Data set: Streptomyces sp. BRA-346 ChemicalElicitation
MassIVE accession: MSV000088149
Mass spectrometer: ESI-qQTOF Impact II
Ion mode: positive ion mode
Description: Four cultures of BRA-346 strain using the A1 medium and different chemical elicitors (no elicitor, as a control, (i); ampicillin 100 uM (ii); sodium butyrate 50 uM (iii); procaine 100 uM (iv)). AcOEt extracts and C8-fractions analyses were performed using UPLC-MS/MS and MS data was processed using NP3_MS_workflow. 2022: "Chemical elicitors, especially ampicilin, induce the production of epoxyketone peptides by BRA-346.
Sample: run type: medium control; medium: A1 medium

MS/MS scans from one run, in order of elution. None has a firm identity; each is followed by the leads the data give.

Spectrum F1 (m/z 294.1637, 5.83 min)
72.0803 80 C4H10N+
100.1120 999 C6H14N+
101.1151 62
105.0335 516 C7H5O+
120.0436 46
130.0298 218
181.0765 53
199.0612 106
221.0749 417
247.1441 46
Result: Tentatively Diamthazole, CCN(CC)CCOc1ccc2nc(N(C)C)sc2c1 (C15H23N3OS, [M+H]+).
Ranked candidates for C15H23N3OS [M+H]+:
  Diamthazole, CCN(CC)CCOc1ccc2nc(N(C)C)sc2c1: 0.53
  other: 0.47

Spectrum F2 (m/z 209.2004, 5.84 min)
55.0550 10 C4H7+
83.0855 9 C6H11+
127.1226 154 C7H15N2+ (C6H10 lost)
128.1251 8
209.2004 999 precursor
Result: Likely formula C13H24N2 ([M+H]+, ion C13H25N2+).

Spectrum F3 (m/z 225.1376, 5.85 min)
115.0541 31 C9H7+
129.0575 8
140.0491 11
154.0648 285 C11H8N+ (C4H9N lost)
155.0715 81
181.0754 323 C12H9N2+ (C3H8 lost)
182.0831 587
183.0876 49
195.0910 8
225.1379 999 precursor
Result: [M+H]+ of C15H16N2; a weak lead is 1-butyl-9H-pyrido[3,4-b]indole, CCCCc1nccc2c1[nH]c1ccccc12 or something close to it.
Ranked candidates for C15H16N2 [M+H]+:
  1-(2-methylpropyl)-9H-pyrido[3,4-b]indole, CC(C)Cc1nccc2c1[nH]c1ccccc12: 0.30
  1-butyl-9H-pyrido[3,4-b]indole, CCCCc1nccc2c1[nH]c1ccccc12: 0.16
  Marinoquinoline B, CC(C)Cc1nc2ccccc2c2cc[nH]c12: 0.04
  other: 0.50

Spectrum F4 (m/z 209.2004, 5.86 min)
55.0545 9 C4H7+
83.0851 6
127.1226 175 C7H15N2+ (C6H10 lost)
128.1253 7
209.2006 999 precursor
Result: Likely formula C13H24N2 ([M+H]+, ion C13H25N2+).

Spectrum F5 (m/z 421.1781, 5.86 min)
72.0801 17
100.1114 549 C6H14N+
101.1145 22
111.0259 93 C6H7S+
120.0440 51
178.0315 74 C9H8NOS+
304.0621 999 C15H14NO4S+
305.0654 105
348.0882 107 C17H18NO5S+ (C4H11N lost)
421.1771 639 precursor
Result: Likely formula C21H28N2O5S ([M+H]+, ion C21H29N2O5S+). Class: Benzene and substituted derivatives.

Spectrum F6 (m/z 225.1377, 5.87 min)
115.0537 23 C9H7+
128.0496 6
140.0497 8
141.0571 6
154.0646 232 C11H8N+ (C4H9N lost)
155.0712 76
181.0753 276 C12H9N2+ (C3H8 lost)
182.0830 500
183.0872 51
225.1379 999 precursor
Result: [M+H]+ of C15H16N2; a weak lead is 1-butyl-9H-pyrido[3,4-b]indole, CCCCc1nccc2c1[nH]c1ccccc12 or something close to it.
Ranked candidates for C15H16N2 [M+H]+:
  1-(2-methylpropyl)-9H-pyrido[3,4-b]indole, CC(C)Cc1nccc2c1[nH]c1ccccc12: 0.30
  1-butyl-9H-pyrido[3,4-b]indole, CCCCc1nccc2c1[nH]c1ccccc12: 0.16
  Marinoquinoline B, CC(C)Cc1nc2ccccc2c2cc[nH]c12: 0.04
  other: 0.50

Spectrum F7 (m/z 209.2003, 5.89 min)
55.0539 11 C4H7+
83.0858 8 C6H11+
127.1225 181 C7H15N2+ (C6H10 lost)
128.1248 6
209.2004 999 precursor
Result: Likely formula C13H24N2 ([M+H]+, ion C13H25N2+).

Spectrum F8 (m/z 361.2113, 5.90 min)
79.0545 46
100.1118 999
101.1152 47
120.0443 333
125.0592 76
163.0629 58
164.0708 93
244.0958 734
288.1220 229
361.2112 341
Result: Small ions: 100.1118 C6H14N+. Formula candidates: C20H29N2O4+ (88% of fragment height).

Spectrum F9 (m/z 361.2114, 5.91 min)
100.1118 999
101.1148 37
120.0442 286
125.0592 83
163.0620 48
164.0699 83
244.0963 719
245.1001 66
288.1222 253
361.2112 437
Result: Small ions: 100.1118 C6H14N+. Formula candidates: C20H29N2O4+ (84% of fragment height).

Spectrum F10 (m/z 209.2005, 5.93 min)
55.0537 12 C4H7+
83.0857 12 C6H11+
127.1227 181 C7H15N2+ (C6H10 lost)
128.1257 10
209.2008 999 precursor
Result: Likely formula C13H24N2 ([M+H]+, ion C13H25N2+).

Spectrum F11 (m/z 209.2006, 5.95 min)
55.0539 10 C4H7+
83.0849 9 C6H11+
127.1224 167 C7H15N2+ (C6H10 lost)
128.1251 8
209.2003 999 precursor
Result: Likely formula C13H24N2 ([M+H]+, ion C13H25N2+).

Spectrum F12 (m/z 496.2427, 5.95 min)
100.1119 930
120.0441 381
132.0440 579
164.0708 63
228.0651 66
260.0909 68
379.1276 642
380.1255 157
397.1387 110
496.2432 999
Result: Small ions: 100.1119 C6H14N+. Formula candidates: C25H39NO7P+ (97% of fragment height).

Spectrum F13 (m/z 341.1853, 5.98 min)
72.0806 66 C4H10N+ (*N(CC)CC)
100.1119 999 C6H14N+ (*CCN(CC)CC)
105.0333 525 C7H5O+ benzoyl
120.0446 77
121.0290 170 C7H5O2+
130.0645 31
224.0690 335 C14H10NO2+ (*C(=O)c1ccc(NC(=O)c2ccccc2)cc1)
225.0732 32
268.0962 185 C16H14NO3+ (*CCOC(=O)c1ccc(NC(=O)c2ccccc2)cc1)
341.1843 232 precursor
Result: [M+H]+ of C20H24N2O3, probably 2-(diethylamino)ethyl 4-benzamidobenzoate, CCN(CC)CCOC(=O)c1ccc(NC(=O)c2ccccc2)cc1.
Ranked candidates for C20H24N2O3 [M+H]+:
  2-(diethylamino)ethyl 4-benzamidobenzoate, CCN(CC)CCOC(=O)c1ccc(NC(=O)c2ccccc2)cc1: 0.80
  other: 0.20

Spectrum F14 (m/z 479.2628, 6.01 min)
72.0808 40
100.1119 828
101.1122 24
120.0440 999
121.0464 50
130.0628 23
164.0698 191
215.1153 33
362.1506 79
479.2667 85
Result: Small ions: 100.1119 C6H14N+. Formula candidates: C27H35N4O4+ (84% of fragment height).

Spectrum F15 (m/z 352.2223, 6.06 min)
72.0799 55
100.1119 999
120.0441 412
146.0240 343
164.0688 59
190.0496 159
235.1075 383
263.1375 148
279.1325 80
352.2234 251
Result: Small ions: 100.1119 C6H14N+, 72.0799 C4H10N+. Formula candidates: C16H35NO5P+ (78% of fragment height); C18H30N3O4+ (80% of fragment height).

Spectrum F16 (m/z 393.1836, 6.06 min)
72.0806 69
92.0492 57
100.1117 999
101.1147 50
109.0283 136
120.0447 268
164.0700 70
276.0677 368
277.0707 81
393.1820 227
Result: Small ions: 100.1117 C6H14N+, 92.0492 C6H6N+, 72.0806 C4H10N+.

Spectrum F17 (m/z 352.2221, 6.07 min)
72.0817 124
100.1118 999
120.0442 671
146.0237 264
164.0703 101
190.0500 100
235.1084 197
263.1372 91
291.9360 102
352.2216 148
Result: Small ions: 100.1118 C6H14N+. Formula candidates: C16H35NO5P+ (62% of fragment height); C18H30N3O4+ (62% of fragment height).

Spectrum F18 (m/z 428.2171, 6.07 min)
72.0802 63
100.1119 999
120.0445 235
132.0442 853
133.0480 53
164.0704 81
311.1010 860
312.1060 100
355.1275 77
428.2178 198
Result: Small ions: 100.1119 C6H14N+, 72.0802 C4H10N+. Formula candidates: C23H30N3O5+ (85% of fragment height).

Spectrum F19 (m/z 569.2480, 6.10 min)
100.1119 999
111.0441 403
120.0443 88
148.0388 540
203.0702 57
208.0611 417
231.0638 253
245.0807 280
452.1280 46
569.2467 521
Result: Small ions: 111.0441 C6H7O2+, 100.1119 C6H14N+.

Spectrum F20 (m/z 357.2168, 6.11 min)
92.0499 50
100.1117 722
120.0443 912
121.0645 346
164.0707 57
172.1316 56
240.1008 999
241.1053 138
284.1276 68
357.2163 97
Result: Small ions: 100.1117 C6H14N+. Formula candidates: C21H29N2O3+ (87% of fragment height).

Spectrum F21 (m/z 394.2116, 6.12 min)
100.1116 999 C6H14N+
118.0660 129
120.0436 195
132.0437 167 C8H6NO+
146.0600 271 C9H8NO+
158.0594 503 C10H8NO+
164.0709 120 C9H10NO2+
249.1586 621 C14H21N2O2+
277.0966 107 C17H13N2O2+
394.2106 171 precursor
Result: Best ion formula, uncertain: C23H28N3O3+. This ion alone may not settle the call.

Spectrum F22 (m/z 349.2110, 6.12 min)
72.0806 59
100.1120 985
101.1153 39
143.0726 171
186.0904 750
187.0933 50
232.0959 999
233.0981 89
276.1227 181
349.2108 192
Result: Small ions: 100.1120 C6H14N+, 72.0806 C4H10N+. Formula candidates: C19H29N2O4+ (84% of fragment height).

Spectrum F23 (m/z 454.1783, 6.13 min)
100.1120 999 C6H14N+
101.1149 65
120.0437 105
146.0596 98 C9H8NO+
178.0310 764 C9H8NOS+
179.0349 68
222.0572 72 C11H12NO2S+
337.0619 579 C18H13N2O3S+
338.0636 83
454.1772 419 precursor
Result: Best ion formula, uncertain: C24H28N3O4S+.

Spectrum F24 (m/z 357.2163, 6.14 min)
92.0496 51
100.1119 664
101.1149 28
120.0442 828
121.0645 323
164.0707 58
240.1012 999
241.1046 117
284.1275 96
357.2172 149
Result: Small ions: 100.1119 C6H14N+, 92.0496 C6H6N+. Formula candidates: C21H29N2O3+ (88% of fragment height).

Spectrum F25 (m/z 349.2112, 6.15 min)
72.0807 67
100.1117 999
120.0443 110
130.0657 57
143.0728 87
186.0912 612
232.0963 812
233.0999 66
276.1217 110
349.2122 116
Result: Small ions: 100.1117 C6H14N+, 72.0807 C4H10N+.

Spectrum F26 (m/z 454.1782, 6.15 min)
72.0810 75 C4H10N+
100.1121 999 C6H14N+
120.0441 148
164.0701 61 C9H10NO2+
178.0317 589 C9H8NOS+
179.0351 69
222.0576 76 C11H12NO2S+
337.0627 410 C18H13N2O3S+
338.0699 46
454.1776 280 precursor
Result: Best ion formula, uncertain: C24H28N3O4S+.

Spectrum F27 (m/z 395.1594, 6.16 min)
100.1117 86 C6H14N+
120.0442 56
135.0437 25 C8H7O2+
157.0875 25
162.0547 37 C9H8NO2+
176.0684 20
216.1011 177 C13H14NO2+
244.0960 514 C14H14NO3+
245.0994 60
395.1592 999 precursor
Result: Likely formula C22H22N2O5 ([M+H]+, ion C22H23N2O5+).

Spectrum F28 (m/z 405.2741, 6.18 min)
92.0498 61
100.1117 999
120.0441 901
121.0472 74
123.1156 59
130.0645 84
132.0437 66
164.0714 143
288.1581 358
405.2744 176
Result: Small ions: 130.0645 C9H8N+, 100.1117 C6H14N+, 92.0498 C6H6N+.

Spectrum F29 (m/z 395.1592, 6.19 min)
100.1118 58 C6H14N+
103.0171 20
120.0441 31
157.0880 18
162.0537 30 C9H8NO2+
163.0502 15
216.1011 158 C13H14NO2+
244.0957 429 C14H14NO3+
245.1005 51
395.1588 999 precursor
Result: Likely formula C22H22N2O5 ([M+H]+, ion C22H23N2O5+).

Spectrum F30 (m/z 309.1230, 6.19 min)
100.1118 149
104.0499 143 C7H6N+
120.0436 70
130.0645 349 C9H8N+
132.0443 999 C8H6NO+
146.0596 79 C9H8NO+
158.0593 202 C10H8NO+
178.0860 218 C10H12NO2+
291.1115 114 C18H15N2O2+ (H2O lost)
309.1248 57 precursor
Result: Likely formula C18H16N2O3 ([M+H]+, ion C18H17N2O3+).
